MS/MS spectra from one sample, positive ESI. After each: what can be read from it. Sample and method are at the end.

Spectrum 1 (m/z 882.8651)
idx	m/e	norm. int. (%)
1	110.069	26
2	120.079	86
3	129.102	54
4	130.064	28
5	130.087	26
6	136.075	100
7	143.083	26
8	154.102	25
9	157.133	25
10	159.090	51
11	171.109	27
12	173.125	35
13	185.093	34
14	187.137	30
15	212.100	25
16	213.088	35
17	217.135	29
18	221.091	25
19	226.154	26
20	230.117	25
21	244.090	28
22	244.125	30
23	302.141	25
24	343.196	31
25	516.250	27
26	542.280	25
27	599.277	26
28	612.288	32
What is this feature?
Fragments with one fitting formula: 159.090 C10H11N2+, 130.064 C9H8N+. Commonly read as 159.090 (tryptophan immonium), 130.064 (indole methylene), though other structures fit. Elutes at 455 s.

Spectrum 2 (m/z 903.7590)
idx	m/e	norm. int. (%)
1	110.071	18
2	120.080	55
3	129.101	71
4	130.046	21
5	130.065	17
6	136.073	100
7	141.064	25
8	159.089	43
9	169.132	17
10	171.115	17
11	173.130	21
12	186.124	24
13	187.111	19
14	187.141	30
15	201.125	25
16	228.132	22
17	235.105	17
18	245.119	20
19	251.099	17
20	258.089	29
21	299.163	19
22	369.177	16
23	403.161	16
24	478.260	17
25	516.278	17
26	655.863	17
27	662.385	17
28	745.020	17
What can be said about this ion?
Fragments with one fitting formula: 130.065 C9H8N+, 120.080 C8H10N+. Commonly read as 130.065 (indole methylene), 120.080 (phenylalanine immonium), though other structures fit. Elutes at 414 s.

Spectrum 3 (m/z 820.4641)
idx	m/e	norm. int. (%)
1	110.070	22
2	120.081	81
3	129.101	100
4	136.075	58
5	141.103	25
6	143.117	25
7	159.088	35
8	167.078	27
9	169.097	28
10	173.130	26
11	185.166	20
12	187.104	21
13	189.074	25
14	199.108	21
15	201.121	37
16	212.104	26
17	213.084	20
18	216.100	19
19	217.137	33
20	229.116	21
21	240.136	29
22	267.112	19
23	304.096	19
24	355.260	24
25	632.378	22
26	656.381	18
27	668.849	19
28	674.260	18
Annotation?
Fragments with one fitting formula: 120.081 C8H10N+, 110.070 C5H8N3+. Commonly read as 120.081 (phenylalanine immonium), 110.070 (histidine immonium), though other structures fit. Elutes at 408 s.

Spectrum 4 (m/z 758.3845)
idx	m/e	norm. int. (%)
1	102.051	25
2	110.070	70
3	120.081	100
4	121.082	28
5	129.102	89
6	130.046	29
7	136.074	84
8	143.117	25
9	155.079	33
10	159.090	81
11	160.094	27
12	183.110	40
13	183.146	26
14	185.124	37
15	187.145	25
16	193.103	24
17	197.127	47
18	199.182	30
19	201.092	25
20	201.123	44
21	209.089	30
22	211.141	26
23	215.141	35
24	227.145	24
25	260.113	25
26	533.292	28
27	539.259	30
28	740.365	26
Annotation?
Fragments with one fitting formula: 120.081 C8H10N+, 110.070 C5H8N3+. Commonly read as 120.081 (phenylalanine immonium), 110.070 (histidine immonium), though other structures fit. Elutes at 414 s.

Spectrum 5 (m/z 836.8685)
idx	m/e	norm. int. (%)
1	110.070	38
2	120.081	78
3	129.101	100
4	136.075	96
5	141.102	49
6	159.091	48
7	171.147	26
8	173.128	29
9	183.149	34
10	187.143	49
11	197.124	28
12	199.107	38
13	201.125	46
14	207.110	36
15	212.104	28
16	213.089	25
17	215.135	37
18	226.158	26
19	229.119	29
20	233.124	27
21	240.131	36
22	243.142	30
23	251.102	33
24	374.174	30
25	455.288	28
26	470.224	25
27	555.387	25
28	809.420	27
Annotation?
Fragments with one fitting formula: 141.102 C7H13N2O+, 136.075 C8H10NO+, 120.081 C8H10N+. Commonly read as 136.075 (tyrosine immonium), 120.081 (phenylalanine immonium), though other structures fit. Elutes at 416 s.

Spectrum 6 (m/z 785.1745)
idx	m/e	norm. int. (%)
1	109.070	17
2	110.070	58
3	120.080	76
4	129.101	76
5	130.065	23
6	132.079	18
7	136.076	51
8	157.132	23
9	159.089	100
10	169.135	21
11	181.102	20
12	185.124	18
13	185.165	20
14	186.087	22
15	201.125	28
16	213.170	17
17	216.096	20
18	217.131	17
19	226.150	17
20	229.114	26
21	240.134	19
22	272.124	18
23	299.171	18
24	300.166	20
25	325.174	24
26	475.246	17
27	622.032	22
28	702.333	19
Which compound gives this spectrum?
Fragments with one fitting formula: 130.065 C9H8N+, 120.080 C8H10N+. Commonly read as 130.065 (indole methylene), 120.080 (phenylalanine immonium), though other structures fit. Elutes at 417 s.

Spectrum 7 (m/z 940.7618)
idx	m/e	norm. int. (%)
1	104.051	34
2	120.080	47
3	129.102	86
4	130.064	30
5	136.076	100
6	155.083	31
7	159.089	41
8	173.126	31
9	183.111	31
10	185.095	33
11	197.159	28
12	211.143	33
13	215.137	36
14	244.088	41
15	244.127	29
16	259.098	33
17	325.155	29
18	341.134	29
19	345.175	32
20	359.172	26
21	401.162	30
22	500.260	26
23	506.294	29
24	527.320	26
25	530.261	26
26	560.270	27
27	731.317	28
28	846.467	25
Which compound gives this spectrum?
Fragments with one fitting formula: 136.076 C8H10NO+, 130.064 C9H8N+, 120.080 C8H10N+. Commonly read as 136.076 (tyrosine immonium), 130.064 (indole methylene), 120.080 (phenylalanine immonium), though other structures fit. Elutes at 430 s.

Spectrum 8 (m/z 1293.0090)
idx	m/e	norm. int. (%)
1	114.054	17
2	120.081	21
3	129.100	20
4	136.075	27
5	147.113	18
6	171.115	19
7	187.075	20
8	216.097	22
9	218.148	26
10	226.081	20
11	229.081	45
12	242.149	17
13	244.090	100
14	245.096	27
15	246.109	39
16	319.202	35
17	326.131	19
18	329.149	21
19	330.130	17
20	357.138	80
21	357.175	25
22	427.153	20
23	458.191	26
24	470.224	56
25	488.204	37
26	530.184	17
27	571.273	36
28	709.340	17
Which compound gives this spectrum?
Fragments with one fitting formula: 120.081 C8H10N+, 114.054 C5H8NO2+. Commonly read as 120.081 (phenylalanine immonium), though other structures fit. Elutes at 415 s.

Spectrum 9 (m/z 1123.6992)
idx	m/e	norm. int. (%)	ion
1	120.079	75
2	129.101	31
3	133.059	27
4	136.073	33
5	147.114	17
6	171.073	21
7	187.071	18
8	199.108	21	C9H15N2O3+
9	201.086	22
10	216.096	28	C8H14N3O4+
11	218.149	16	C9H20N3O3+
12	227.103	33	C11H11N6+
13	229.079	63
14	235.109	18
15	244.092	100
16	245.094	17
17	246.107	43
18	254.147	18
19	278.114	22
20	319.195	29
21	357.141	64
22	358.142	23
23	374.166	26
24	458.187	23
25	470.222	46
26	471.228	17
27	474.196	16
28	571.272	18
Which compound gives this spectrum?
Tentative composition C60H91N12O9+. Elutes at 416 s.
Candidates for C60H92N12O10 [M+H-H2O]+, with the chance of each: Gramicidin S, CC(C)CC1NC(=O)C(CCCN)NC(=O)C(C(C)C)NC(=O)C2CCCN2C(=O)C(Cc2ccccc2)NC(=O)C(CC(C)C)NC(=O)C(CCCN)NC(=O)C(C(C)C)NC(=O)C2CCCN2C(=O)C(Cc2ccccc2)NC1=O 0.27; none of these 0.73

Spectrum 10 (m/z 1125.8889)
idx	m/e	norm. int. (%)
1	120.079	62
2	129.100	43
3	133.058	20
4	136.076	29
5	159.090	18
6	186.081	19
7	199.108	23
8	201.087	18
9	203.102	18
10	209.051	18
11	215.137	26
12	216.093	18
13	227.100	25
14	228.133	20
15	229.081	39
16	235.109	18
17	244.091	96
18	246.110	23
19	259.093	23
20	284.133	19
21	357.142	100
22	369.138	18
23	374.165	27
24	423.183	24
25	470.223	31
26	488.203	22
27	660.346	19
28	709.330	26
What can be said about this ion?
Fragments with one fitting formula: 159.090 C10H11N2+, 136.076 C8H10NO+. Commonly read as 159.090 (tryptophan immonium), 136.076 (tyrosine immonium), though other structures fit. Elutes at 419 s.

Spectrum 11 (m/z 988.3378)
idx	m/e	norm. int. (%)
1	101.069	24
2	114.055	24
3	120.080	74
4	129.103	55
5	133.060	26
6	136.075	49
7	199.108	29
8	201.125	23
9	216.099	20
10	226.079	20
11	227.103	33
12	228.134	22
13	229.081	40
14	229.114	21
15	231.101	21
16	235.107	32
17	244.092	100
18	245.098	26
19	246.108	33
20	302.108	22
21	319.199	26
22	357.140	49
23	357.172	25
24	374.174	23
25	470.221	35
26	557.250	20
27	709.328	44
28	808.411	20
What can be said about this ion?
Fragments with one fitting formula: 120.080 C8H10N+, 114.055 C5H8NO2+. Commonly read as 120.080 (phenylalanine immonium), though other structures fit. Elutes at 419 s.

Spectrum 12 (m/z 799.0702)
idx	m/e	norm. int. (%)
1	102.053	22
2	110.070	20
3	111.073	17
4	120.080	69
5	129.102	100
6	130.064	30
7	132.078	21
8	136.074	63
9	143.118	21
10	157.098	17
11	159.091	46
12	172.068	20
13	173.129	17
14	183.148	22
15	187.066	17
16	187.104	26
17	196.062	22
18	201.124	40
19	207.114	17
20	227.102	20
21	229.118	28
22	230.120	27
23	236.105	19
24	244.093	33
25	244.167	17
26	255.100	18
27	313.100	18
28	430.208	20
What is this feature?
Fragments with one fitting formula: 130.064 C9H8N+, 120.080 C8H10N+, 110.070 C5H8N3+, 102.053 C4H8NO2+. Commonly read as 130.064 (indole methylene), 120.080 (phenylalanine immonium), 110.070 (histidine immonium), though other structures fit. Elutes at 430 s.

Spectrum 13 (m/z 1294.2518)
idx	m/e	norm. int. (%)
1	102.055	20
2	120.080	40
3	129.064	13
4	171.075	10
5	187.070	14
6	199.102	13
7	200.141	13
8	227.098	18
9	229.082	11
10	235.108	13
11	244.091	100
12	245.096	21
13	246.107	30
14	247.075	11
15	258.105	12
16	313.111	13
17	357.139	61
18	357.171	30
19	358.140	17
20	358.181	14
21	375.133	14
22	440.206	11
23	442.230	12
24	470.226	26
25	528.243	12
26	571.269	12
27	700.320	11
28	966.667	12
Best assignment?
Fragments with one fitting formula: 120.080 C8H10N+, 102.055 C4H8NO2+. Commonly read as 120.080 (phenylalanine immonium), though other structures fit. Elutes at 420 s.

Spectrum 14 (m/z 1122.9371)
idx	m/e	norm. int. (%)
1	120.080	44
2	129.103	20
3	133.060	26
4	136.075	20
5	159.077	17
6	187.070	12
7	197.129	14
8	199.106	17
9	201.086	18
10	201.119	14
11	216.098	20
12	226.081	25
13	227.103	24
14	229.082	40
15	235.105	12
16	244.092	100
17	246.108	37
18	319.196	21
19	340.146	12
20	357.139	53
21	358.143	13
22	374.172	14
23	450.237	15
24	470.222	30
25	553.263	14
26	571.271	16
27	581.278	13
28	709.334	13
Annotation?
Fragments with one fitting formula: 120.080 C8H10N+. Commonly read as 120.080 (phenylalanine immonium), though other structures fit. Elutes at 417 s.

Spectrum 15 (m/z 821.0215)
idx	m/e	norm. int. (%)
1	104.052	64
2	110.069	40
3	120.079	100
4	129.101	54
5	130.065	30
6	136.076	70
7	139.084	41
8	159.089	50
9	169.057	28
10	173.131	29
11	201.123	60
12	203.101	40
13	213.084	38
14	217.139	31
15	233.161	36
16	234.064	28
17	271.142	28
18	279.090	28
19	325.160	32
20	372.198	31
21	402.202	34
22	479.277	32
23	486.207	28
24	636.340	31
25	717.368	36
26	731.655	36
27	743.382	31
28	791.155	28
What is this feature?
Fragments with one fitting formula: 136.076 C8H10NO+, 130.065 C9H8N+, 120.079 C8H10N+. Commonly read as 136.076 (tyrosine immonium), 130.065 (indole methylene), 120.079 (phenylalanine immonium), though other structures fit. Elutes at 447 s.

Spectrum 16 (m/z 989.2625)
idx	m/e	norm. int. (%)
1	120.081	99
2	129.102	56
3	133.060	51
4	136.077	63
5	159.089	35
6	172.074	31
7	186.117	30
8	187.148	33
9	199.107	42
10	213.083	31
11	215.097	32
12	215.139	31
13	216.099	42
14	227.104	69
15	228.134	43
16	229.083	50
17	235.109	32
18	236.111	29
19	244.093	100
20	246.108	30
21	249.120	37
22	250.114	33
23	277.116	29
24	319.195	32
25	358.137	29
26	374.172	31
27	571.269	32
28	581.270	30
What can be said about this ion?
Fragments with one fitting formula: 120.081 C8H10N+. Commonly read as 120.081 (phenylalanine immonium), though other structures fit. Elutes at 423 s.

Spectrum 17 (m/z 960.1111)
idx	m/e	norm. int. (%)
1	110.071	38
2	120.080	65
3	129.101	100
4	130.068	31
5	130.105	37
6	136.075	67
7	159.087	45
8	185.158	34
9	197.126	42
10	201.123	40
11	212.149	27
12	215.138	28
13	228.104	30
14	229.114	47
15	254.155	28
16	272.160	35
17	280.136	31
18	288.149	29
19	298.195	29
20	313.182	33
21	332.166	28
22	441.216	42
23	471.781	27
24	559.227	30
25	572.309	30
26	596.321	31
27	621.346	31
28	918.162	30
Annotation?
Fragments with one fitting formula: 120.080 C8H10N+. Commonly read as 120.080 (phenylalanine immonium), though other structures fit. Elutes at 438 s.

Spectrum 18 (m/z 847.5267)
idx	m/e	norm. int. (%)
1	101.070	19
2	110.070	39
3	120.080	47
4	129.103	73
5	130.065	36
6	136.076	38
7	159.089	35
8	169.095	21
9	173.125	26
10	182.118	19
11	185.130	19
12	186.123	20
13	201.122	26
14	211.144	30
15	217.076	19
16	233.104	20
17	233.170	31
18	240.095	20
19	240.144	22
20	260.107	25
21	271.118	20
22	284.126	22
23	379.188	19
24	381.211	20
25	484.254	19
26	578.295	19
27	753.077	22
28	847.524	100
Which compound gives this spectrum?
Fragments with one fitting formula: 136.076 C8H10NO+, 130.065 C9H8N+, 120.080 C8H10N+, 110.070 C5H8N3+, 101.070 C4H9N2O+. Commonly read as 136.076 (tyrosine immonium), 130.065 (indole methylene), 120.080 (phenylalanine immonium), though other structures fit. Elutes at 456 s.

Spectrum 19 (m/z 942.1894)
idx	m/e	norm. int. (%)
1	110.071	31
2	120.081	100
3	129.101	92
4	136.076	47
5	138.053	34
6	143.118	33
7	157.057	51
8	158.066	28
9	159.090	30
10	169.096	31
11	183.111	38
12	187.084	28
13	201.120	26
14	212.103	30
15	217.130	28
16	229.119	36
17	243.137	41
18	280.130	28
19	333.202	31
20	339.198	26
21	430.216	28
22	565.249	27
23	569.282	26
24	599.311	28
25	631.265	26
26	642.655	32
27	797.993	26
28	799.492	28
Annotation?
Fragments with one fitting formula: 159.090 C10H11N2+, 143.118 C7H15N2O+, 136.076 C8H10NO+, 120.081 C8H10N+. Commonly read as 159.090 (tryptophan immonium), 136.076 (tyrosine immonium), 120.081 (phenylalanine immonium), though other structures fit. Elutes at 451 s.

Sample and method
Species: Mus musculus
MS platform: maXis
Preparation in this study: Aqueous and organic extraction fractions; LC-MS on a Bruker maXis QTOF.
Extract: aqueous
Project: Mouse dataset
